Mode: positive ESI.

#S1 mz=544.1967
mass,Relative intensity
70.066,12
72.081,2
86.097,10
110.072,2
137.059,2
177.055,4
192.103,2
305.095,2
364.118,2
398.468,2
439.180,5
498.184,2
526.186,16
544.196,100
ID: Low-mass fragments fit 110.072 C5H8N3+, 86.097 C5H12N+, 72.081 C4H10N+, 70.066 C4H8N+. Commonly read as 86.097 (leucine or isoleucine immonium), 70.066 (proline immonium), though other structures fit. Candidate ion formulas, none certain: C23H34N3O10S+ 0.15. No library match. Observed at 9.6 min.

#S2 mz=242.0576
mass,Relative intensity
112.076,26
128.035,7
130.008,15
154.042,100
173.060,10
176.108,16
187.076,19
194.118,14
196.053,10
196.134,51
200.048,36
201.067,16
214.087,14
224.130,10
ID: Neutral losses: C2H2O to 200.048, CH2O2 to 196.053. Low-mass fragments fit 128.035 C5H6NO3+, 112.076 C6H10NO+. No formula scored well. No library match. Observed at 9.6 min.

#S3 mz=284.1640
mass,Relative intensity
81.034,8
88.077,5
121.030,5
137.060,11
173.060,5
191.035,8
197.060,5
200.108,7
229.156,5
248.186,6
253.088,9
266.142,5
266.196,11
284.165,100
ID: Low-mass fragments fit 88.077 C4H10NO+, 81.034 C5H5O+. No formula scored well. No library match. Observed at 9.6 min.

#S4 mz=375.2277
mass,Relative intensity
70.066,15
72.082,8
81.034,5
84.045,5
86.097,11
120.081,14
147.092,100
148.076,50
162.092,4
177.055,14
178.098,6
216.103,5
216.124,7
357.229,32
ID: Ion formula probably C21H31N2O4+. Another ion of the same compound would help confirm this. Observed at 9.6 min.
Fragment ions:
  m/z 216.124 C10H18NO4+
  m/z 216.103 C13H14NO2+
  m/z 177.055 C10H9O3+
  m/z 162.092 C10H12NO+
  m/z 148.076 C9H10NO+
  m/z 147.092 C9H11N2+
  m/z 120.081 C8H10N+
  m/z 86.097 C5H12N+
  m/z 84.045 C4H6NO+
  m/z 81.034 C5H5O+
  m/z 72.082 C4H10N+
  m/z 70.066 C4H8N+

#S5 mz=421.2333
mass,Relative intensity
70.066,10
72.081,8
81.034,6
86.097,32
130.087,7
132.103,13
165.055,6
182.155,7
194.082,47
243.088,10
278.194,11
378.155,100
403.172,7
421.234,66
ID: Low-mass fragments fit 132.103 C6H14NO2+, 130.087 C6H12NO2+, 86.097 C5H12N+, 81.034 C5H5O+, 72.081 C4H10N+, 70.066 C4H8N+. Commonly read as 86.097 (leucine or isoleucine immonium), though other structures fit. No formula scored well. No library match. Observed at 9.6 min.

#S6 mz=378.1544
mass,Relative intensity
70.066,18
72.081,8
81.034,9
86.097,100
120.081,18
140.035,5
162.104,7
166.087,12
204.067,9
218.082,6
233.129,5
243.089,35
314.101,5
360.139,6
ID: Low-mass fragments fit 140.035 C6H6NO3+, 120.081 C8H10N+, 86.097 C5H12N+, 81.034 C5H5O+, 72.081 C4H10N+, 70.066 C4H8N+. Commonly read as 120.081 (phenylalanine immonium), 86.097 (leucine or isoleucine immonium), 70.066 (proline immonium), though other structures fit. No formula scored well. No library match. Observed at 9.6 min.

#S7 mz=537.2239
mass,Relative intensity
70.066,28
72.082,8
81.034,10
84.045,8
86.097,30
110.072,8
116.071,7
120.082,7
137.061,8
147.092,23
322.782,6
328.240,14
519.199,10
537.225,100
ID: Low-mass fragments fit 147.092 C9H11N2+, 137.061 C8H9O2+, 120.082 C8H10N+, 116.071 C5H10NO2+, 110.072 C5H8N3+, 86.097 C5H12N+, 84.045 C4H6NO+, 81.034 C5H5O+, 70.066 C4H8N+. Commonly read as 120.082 (phenylalanine immonium), 110.072 (histidine immonium), 86.097 (leucine or isoleucine immonium), though other structures fit. No formula scored well. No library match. Observed at 9.6 min.

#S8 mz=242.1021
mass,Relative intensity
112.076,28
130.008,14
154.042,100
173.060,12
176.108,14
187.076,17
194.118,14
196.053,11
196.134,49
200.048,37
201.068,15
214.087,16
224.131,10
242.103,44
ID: Low-mass fragments fit 112.076 C6H10NO+. No formula scored well. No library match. Observed at 9.6 min.

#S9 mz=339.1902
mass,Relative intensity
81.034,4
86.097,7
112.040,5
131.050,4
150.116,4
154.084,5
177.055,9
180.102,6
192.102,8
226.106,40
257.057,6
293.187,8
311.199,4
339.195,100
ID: Low-mass fragments fit 112.040 C5H6NO2+, 86.097 C5H12N+, 81.034 C5H5O+. Commonly read as 86.097 (leucine or isoleucine immonium), though other structures fit. No formula scored well. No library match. Observed at 9.6 min.

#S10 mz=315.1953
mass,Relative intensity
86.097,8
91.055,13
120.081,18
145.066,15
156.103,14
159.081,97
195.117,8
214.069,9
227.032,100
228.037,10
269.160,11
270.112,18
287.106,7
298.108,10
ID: Low-mass fragments fit 120.081 C8H10N+, 91.055 C7H7+, 86.097 C5H12N+. Commonly read as 120.081 (phenylalanine immonium), though other structures fit. No formula scored well. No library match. Observed at 9.6 min.

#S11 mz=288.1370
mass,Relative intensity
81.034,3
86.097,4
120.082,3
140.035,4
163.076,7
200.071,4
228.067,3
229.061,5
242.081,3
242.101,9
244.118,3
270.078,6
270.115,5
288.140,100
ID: Low-mass fragments fit 140.035 C6H6NO3+, 120.082 C8H10N+, 86.097 C5H12N+, 81.034 C5H5O+. Commonly read as 120.082 (phenylalanine immonium), 86.097 (leucine or isoleucine immonium), though other structures fit. No formula scored well. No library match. Observed at 9.6 min.

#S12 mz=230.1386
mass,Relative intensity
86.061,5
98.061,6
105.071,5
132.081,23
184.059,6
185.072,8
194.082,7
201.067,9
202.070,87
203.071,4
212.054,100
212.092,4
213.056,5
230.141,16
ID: Ion formula probably C11H20NO4+. Observed at 9.6 min.

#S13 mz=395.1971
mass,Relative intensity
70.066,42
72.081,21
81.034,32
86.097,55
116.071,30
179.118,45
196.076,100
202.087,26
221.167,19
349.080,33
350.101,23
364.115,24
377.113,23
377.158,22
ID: Low-mass fragments fit 116.071 C5H10NO2+, 86.097 C5H12N+, 81.034 C5H5O+, 72.081 C4H10N+, 70.066 C4H8N+. Commonly read as 86.097 (leucine or isoleucine immonium), 70.066 (proline immonium), though other structures fit. Candidate ion formulas, none certain: C23H27N2O4+ 0.19. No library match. Observed at 9.6 min.

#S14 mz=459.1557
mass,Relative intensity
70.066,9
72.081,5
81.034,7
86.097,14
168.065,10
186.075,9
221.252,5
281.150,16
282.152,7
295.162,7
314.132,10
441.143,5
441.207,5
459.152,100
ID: Low-mass fragments fit 86.097 C5H12N+, 81.034 C5H5O+, 72.081 C4H10N+, 70.066 C4H8N+. Commonly read as 86.097 (leucine or isoleucine immonium), 70.066 (proline immonium), though other structures fit. No formula scored well. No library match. Observed at 9.6 min.

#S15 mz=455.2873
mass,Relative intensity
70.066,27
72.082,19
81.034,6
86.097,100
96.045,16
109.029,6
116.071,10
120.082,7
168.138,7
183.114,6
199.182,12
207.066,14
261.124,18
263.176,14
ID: Low-mass fragments fit 120.082 C8H10N+, 116.071 C5H10NO2+, 109.029 C6H5O2+, 96.045 C5H6NO+, 86.097 C5H12N+, 81.034 C5H5O+, 72.082 C4H10N+, 70.066 C4H8N+. Commonly read as 86.097 (leucine or isoleucine immonium), 70.066 (proline immonium), though other structures fit. No formula scored well. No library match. Observed at 9.6 min.

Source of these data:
Source given for the study: cereal vinegar sediment (food)
MS platform: Q Exactive HF-X
Study design: Untargeted LC-MS/MS profiling of the metabolite composition of cereal vinegar sediment, a precipitate from traditional grain vinegar. Runs are replicate extracts of the same sediment in positive mode; the hepatoprotective mouse study is not part of these runs.
Sample: extract: 80% methanol; method: positive mode, HSS T3, Q Exactive HF-X; material: cereal vinegar sediment
Data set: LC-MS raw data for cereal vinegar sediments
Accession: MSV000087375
